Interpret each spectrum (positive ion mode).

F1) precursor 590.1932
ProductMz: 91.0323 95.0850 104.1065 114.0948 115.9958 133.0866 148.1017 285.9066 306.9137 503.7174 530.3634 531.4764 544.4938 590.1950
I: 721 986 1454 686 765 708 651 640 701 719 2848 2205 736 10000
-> Small ions: 104.1065 C5H14NO+, 95.0850 C7H11+. Often a marker: 104.1065 (choline); isomers are possible. tR 40.5 min.

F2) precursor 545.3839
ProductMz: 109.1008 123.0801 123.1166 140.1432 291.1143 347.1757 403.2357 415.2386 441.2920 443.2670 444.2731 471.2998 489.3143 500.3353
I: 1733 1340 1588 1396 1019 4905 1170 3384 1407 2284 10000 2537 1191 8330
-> Small ions: 140.1432 C9H18N+, 123.1166 C9H15+, 109.1008 C8H13+. tR 40.4 min.

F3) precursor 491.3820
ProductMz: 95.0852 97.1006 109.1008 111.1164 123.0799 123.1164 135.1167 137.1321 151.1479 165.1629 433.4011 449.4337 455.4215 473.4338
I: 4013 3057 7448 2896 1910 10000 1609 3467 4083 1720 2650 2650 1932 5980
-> Small ions: 165.1629 C12H21+, 151.1479 C11H19+, 137.1321 C10H17+, 135.1167 C10H15+, 123.1164 C9H15+, 111.1164 C8H15+, 109.1008 C8H13+, 97.1006 C7H13+, 95.0852 C7H11+. tR 41.5 min.

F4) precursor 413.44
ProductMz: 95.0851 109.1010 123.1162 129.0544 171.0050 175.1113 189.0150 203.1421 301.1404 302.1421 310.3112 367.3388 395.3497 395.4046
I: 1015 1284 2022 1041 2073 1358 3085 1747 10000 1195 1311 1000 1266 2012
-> Small ions: 123.1162 C9H15+, 109.1010 C8H13+, 95.0851 C7H11+. tR 41.2 min.

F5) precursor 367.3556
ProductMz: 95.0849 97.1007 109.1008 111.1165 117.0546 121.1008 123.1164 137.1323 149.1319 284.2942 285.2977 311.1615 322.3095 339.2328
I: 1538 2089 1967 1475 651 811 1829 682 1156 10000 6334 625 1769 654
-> Small ions: 149.1319 C11H17+, 137.1323 C10H17+, 123.1164 C9H15+, 121.1008 C9H13+, 117.0546 C5H9O3+, 111.1165 C8H15+, 109.1008 C8H13+, 97.1007 C7H13+, 95.0849 C7H11+. tR 40.9 min.

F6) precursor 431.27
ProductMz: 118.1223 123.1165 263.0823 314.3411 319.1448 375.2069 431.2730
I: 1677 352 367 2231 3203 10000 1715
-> Small ions: 118.1223 C6H16NO+. tR 40.8 min.

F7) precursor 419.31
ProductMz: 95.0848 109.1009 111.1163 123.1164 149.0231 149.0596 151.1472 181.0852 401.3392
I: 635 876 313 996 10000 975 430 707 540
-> Small ions: 123.1164 C9H15+, 109.1009 C8H13+, 95.0848 C7H11+. tR 40.3 min.

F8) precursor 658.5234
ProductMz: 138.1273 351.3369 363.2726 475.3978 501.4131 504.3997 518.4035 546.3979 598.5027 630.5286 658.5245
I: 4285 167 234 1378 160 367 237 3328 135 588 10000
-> Small ions: 138.1273 C9H16N+. tR 41.2 min.

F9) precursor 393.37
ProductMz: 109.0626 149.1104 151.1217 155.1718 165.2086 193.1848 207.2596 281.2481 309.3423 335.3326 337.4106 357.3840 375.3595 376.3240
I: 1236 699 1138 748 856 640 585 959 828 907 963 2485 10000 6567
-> Small ions: 151.1217 C9H15N2+. tR 41.3 min.

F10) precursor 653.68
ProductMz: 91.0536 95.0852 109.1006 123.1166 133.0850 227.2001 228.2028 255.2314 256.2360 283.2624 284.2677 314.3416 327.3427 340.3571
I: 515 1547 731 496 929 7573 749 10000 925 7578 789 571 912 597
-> Small ions: 109.1006 C8H13+, 95.0852 C7H11+, 91.0536 C7H7+. tR 41.5 min.

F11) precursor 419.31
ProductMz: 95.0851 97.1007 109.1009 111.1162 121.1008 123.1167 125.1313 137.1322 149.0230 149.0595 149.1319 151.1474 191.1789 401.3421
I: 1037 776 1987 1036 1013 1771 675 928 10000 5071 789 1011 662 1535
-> Small ions: 151.1474 C11H19+, 149.1319 C11H17+, 137.1322 C10H17+, 125.1313 C9H17+, 123.1167 C9H15+, 121.1008 C9H13+, 111.1162 C8H15+, 109.1009 C8H13+, 97.1007 C7H13+, 95.0851 C7H11+. tR 41.4 min.

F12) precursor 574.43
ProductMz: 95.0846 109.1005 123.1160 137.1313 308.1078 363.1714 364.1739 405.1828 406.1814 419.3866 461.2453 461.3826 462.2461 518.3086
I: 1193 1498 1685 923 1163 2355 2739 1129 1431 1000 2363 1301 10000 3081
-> Small ions: 137.1313 C10H17+, 123.1160 C9H15+, 109.1005 C8H13+, 95.0846 C7H11+. tR 41.7 min.

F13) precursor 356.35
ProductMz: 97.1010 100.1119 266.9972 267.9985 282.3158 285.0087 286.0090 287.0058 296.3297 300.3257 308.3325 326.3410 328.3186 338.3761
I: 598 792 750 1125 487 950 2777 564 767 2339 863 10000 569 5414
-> Small ions: 100.1119 C6H14N+, 97.1010 C7H13+. tR 41.7 min.

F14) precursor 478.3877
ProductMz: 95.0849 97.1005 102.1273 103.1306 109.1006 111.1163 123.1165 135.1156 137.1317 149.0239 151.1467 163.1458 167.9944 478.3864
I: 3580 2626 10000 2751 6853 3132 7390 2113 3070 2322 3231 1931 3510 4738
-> Small ions: 137.1317 C10H17+, 135.1156 C10H15+, 123.1165 C9H15+, 111.1163 C8H15+, 109.1006 C8H13+, 102.1273 C6H16N+, 97.1005 C7H13+, 95.0849 C7H11+. tR 40.3 min.

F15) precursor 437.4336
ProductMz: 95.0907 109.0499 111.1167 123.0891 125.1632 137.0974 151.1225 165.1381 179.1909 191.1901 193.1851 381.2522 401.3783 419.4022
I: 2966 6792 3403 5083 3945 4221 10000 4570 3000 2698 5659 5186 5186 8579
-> Small ions: 165.1381 C10H17N2+, 151.1225 C9H15N2+, 111.1167 C8H15+. tR 40.5 min.

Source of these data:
Organism: Homo sapiens
MS platform: LTQ Orbitrap Velos
Study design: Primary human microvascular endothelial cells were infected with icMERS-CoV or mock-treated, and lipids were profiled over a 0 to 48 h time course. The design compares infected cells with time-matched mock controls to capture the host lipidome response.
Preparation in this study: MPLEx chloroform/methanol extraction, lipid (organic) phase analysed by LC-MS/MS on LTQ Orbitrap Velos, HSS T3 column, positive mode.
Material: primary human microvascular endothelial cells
Time: 48 h
Extract: MPLEx chloroform phase (lipids)
Method: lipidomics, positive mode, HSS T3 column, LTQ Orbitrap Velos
Treatment: icMERS-CoV infection
Study: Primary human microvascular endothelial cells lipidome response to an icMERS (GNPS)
